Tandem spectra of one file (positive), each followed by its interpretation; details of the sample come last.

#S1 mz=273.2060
(67.0540 : 52) <C5H7+>
(69.0696 : 56) <C5H9+>
(81.0696 : 64) <C6H9+>
(83.0853 : 58) <C6H11+>
(93.0695 : 54) <C7H9+>
(95.0852 : 80) <C7H11+>
(107.0852 : 54) <C8H11+>
(109.1008 : 49) <C8H13+>
(119.0855 : 62) <C9H11+>
(121.1009 : 100) <C9H13+>
(131.0854 : 40) <C10H11+>
(143.0852 : 44) <C11H11+>
(145.1009 : 62) <C11H13+>
(157.1009 : 67) <C12H13+>
(171.1165 : 71) <C13H15+>
(177.1635 : 55) <C13H21+ (C2H8O4 lost)>
(185.1325 : 53) <C14H17+ (CH12O4 lost)>
(199.1114 : 43)
(199.1479 : 58)
(213.1270 : 74)
(213.1633 : 53)
(245.1897 : 57)
Identity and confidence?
Ion formula probably C15H29O4+. Estimated probability 0.54. RT = 649 s

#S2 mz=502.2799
(81.0695 : 3) <C6H9+>
(95.0853 : 3) <C7H11+>
(107.0850 : 2) <C8H11+>
(109.1008 : 3) <C8H13+>
(123.1167 : 2) <C9H15+>
(135.1166 : 2) <C10H15+>
(137.1323 : 3) <C10H17+>
(159.1167 : 2) <C12H15+>
(175.1109 : 2) <C12H15O+>
(216.1448 : 2)
(278.0655 : 2) <C13H12NO6+>
(299.0610 : 2)
(334.1276 : 4) <C17H20NO6+>
(346.1282 : 4) <C18H20NO6+>
(364.1360 : 2)
(366.1542 : 4) <C18H24NO7+>
(378.1543 : 3) <C19H24NO7+>
(392.2245 : 2)
(409.4364 : 2)
(470.2533 : 17) <C27H36NO6+ (CH4O lost)>
(470.2892 : 3)
(502.2796 : 100) <C28H40NO7+ precursor>
Identity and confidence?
Ion C28H40NO7+, likely [M+H]+ of C28H39NO7; structure open. Estimated probability 0.82. RT = 646 s

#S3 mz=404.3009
(69.0696 : 18) <C5H9+>
(83.0852 : 36) <C6H11+>
(95.0852 : 13) <C7H11+>
(111.0801 : 47) <C7H11O+>
(121.1008 : 14) <C9H13+>
(125.0959 : 19) <C8H13O+>
(129.0908 : 29) <C7H13O2+>
(139.0751 : 22) <C8H11O2+>
(143.0699 : 26) <C7H11O3+>
(143.1065 : 20) <C8H15O2+>
(149.1322 : 20) <C11H17+>
(157.0857 : 28) <C8H13O3+>
(175.0963 : 23) <C8H15O4+>
(189.1119 : 100) <C9H17O4+>
(203.1277 : 21) <C10H19O4+>
(245.1745 : 33) <C13H25O4+>
(259.1902 : 18) <C14H27O4+>
(263.2006 : 22)
(291.1950 : 16) <C18H27O3+>
(305.2474 : 27) <C20H33O2+ (CH9NO4 lost)>
(337.2737 : 23)
(373.2587 : 18) <C20H37O6+ (CH5N lost)>
Best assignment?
Ion C21H42NO6+, likely [M+NH4]+ of C21H38O6; structure open. Estimated probability 0.88. RT = 651 s

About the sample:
Mass spectrometer: Orbitrap Fusion Lumos
Method: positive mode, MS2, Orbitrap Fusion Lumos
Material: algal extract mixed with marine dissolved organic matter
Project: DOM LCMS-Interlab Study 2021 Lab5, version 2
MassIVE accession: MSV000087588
